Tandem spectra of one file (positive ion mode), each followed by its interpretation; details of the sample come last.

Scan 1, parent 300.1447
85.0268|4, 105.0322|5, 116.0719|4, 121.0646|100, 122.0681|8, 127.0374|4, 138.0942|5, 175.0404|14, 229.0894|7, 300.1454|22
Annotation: Composition C14H22NO6+; not identified further. A better scan would help confirm this. Confidence 0.96. Retention 25 s.
Assigned peaks: 121.0646 = C8H9O+ | 300.1454 = C14H22NO6+ (precursor)

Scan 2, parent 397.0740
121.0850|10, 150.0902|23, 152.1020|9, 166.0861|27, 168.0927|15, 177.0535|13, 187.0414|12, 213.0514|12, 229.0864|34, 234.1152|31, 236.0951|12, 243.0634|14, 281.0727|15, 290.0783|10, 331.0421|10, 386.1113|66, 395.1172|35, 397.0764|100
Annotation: Tentative composition C15H18NaO11+. This ion alone may not settle the call. Retention 43 s.

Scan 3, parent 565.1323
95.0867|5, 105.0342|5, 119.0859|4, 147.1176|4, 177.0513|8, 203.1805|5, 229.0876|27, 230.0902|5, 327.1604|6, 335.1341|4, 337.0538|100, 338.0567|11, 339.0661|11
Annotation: C27H26NaO12+; most likely C27H26O12 as [M+Na]+. No structure assigned. Likely class: Stilbenes. Confidence 0.76. Retention 51 s.
Assigned peaks: 105.0342 = C7H5O+ | 119.0859 = C9H11+ | 147.1176 = C11H15+ | 177.0513 = C8H10NaO3+ | 327.1604 = C20H23O4+
Structure candidates for C27H26O12 [M+Na]+, most likely first: Resveratrol 4'-(6-galloylglucoside), O=C(OCC1OC(Oc2ccc(C=Cc3cc(O)cc(O)c3)cc2)C(O)C(O)C1O)c1cc(O)c(O)c(O)c1, p=0.15 | O=C(OCC1OC(Oc2cc(O)cc(C=Cc3ccc(O)cc3)c2)C(O)C(O)C1O)c1cc(O)c(O)c(O)c1, p=0.10 | Resveratrol 4'-(2-galloylglucoside), O=C(OC1C(Oc2ccc(C=Cc3cc(O)cc(O)c3)cc2)OC(CO)C(O)C1O)c1cc(O)c(O)c(O)c1, p=0.06 | O=C(OC1C(Oc2cc(O)cc(C=Cc3ccc(O)cc3)c2)OC(CO)C(O)C1O)c1cc(O)c(O)c(O)c1, p=0.04 | none of these, p=0.65

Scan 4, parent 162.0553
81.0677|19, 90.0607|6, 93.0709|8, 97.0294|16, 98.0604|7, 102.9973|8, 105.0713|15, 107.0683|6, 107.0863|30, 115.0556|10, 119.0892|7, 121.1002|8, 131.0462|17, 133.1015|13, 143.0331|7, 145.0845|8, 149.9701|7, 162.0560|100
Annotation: Composition C9H8NO2+; not identified further. A better scan would help confirm this. Retention 102 s.

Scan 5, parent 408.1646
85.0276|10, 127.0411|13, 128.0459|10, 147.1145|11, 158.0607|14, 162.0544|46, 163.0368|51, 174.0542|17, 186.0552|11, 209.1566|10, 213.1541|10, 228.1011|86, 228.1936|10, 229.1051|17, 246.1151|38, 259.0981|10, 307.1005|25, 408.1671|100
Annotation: Composition C20H26NO8+; not identified further. A better scan would help confirm this. Retention 116 s.

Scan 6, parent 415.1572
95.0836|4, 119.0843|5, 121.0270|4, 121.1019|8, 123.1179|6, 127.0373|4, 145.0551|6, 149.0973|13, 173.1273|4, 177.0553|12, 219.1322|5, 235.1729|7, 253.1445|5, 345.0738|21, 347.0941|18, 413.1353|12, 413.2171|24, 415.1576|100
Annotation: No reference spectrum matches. Formula: undetermined. Precursor loses C5H8 to 347.0941. Retention 123 s.

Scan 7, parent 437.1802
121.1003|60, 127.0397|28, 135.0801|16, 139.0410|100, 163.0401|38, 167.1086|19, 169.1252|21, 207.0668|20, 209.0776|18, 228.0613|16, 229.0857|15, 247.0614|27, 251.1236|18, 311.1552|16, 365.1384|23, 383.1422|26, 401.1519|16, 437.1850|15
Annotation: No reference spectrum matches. Formula: undetermined. Low-mass fragments fit 127.0397 C6H7O3+. Retention 165 s.

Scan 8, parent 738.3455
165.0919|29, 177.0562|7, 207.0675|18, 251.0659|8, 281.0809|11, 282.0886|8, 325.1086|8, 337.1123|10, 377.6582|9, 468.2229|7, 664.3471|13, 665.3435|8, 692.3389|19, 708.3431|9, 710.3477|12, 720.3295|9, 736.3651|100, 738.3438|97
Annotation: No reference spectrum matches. Formula: undetermined. Precursor loses CO to 710.3477, CH2O2 to 692.3389. Retention 216 s.

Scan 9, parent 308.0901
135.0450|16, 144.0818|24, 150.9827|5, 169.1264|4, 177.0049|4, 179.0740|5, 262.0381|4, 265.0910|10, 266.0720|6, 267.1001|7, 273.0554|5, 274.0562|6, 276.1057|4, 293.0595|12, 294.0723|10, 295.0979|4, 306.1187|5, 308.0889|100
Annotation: Composition C16H15NNaO4+; not identified further. This ion alone may not settle the call. Retention 294 s.

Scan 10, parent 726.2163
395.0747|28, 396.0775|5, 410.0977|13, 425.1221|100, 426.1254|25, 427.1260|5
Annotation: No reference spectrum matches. Formula candidates: C37H37NNaO13+ (score 0.17, explains 100%); C32H41NO16P+ (score 0.08, explains 100%). Retention 315 s.

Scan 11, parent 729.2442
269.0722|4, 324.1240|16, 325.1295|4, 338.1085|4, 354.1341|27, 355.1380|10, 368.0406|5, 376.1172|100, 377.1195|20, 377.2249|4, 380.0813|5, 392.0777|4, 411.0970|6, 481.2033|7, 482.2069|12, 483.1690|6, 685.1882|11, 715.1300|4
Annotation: Tentative composition C40H38N2NaO10+. A better scan would help confirm this. Confidence 0.86. Retention 393 s.
Assigned peaks: 324.1240 = C19H18NO4+ | 338.1085 = C12H20NO10+ | 354.1341 = C20H20NO5+ | 368.0406 = C18H10NO8+ | 376.1172 = C22H18NO5+ | 392.0777 = C21H14NO7+ | 411.0970 = C24H15N2O5+

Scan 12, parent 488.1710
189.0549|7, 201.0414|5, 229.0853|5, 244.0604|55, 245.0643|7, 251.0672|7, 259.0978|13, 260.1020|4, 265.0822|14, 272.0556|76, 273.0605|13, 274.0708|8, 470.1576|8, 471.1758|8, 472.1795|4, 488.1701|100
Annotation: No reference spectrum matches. Formula candidates: C20H30N3O9S+ (score 0.11, explains 87%). Retention 413 s.

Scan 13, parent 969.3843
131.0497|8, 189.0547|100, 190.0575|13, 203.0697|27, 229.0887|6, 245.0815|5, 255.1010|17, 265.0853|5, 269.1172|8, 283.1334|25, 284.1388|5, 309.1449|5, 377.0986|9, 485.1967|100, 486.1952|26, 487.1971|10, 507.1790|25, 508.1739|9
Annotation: Tentative composition C60H57O12+. This ion alone may not settle the call. Confidence 0.73. Retention 467 s.
Assigned peaks: 131.0497 = C9H7O+ | 189.0547 = C11H9O3+ | 203.0697 = C12H11O3+ | 245.0815 = C14H13O4+ | 255.1010 = C16H15O3+ | 265.0853 = C17H13O3+ | 269.1172 = C17H17O3+ | 283.1334 = C18H19O3+ | 485.1967 = C30H29O6+ | 507.1790 = C32H27O6+

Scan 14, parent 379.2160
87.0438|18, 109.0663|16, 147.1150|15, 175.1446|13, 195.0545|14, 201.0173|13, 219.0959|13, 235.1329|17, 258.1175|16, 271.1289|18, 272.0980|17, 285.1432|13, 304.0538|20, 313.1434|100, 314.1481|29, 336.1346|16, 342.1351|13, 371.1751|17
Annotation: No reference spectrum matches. Formula: undetermined. Low-mass fragments fit 87.0438 C4H7O2+. Retention 477 s.

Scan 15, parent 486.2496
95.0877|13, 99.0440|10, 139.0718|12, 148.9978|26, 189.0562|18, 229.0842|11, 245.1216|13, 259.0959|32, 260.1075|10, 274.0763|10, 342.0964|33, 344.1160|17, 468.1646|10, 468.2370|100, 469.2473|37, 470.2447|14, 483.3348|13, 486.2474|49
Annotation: Tentative composition C27H36NO7+. Confidence 0.83. Retention 537 s.
Assigned peaks: 99.0440 = C5H7O2+ | 259.0959 = C15H15O4+ | 260.1075 = C18H14NO+ | 342.0964 = C18H16NO6+ | 468.2370 = C27H34NO6+ (loss of H2O) | 469.2473 = C27H35NO6+• | 486.2474 = C27H36NO7+ (precursor)

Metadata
Source: Citrus sinensis
MS platform: maXis 4G
Preparation in this study: Leaves extracted with ethanol; LC-MS on a maXis 4G QTOF mass spectrometer.
Method: maXis 4G LC-MS
Extract: ethanol
Material: leaf
Dataset: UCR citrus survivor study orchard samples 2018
